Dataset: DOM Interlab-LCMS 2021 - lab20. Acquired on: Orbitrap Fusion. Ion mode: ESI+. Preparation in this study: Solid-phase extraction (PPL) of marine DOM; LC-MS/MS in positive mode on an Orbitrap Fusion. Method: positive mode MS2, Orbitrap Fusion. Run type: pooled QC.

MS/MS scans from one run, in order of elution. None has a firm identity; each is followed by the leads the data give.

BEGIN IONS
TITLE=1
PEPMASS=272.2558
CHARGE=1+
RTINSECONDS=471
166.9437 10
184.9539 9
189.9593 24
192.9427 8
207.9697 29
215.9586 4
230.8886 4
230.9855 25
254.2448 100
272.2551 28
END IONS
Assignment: Ion C16H34NO2+, likely [M+H]+ of C16H33NO2; structure open. (p = 0.72).
Annotated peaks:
  254.2448 = C16H32NO+ loss of H2O
  272.2551 = C16H34NO2+ (precursor)

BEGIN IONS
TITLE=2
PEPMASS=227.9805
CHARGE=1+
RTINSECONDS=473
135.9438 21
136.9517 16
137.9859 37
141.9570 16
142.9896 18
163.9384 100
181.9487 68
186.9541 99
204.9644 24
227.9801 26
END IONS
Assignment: Likely inorganic or metal-containing ion. (p = 0.80)

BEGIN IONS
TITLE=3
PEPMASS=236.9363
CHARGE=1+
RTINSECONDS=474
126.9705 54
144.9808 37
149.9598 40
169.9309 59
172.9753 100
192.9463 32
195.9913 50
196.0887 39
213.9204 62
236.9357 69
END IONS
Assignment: Likely inorganic or metal-containing ion. (p = 0.80)
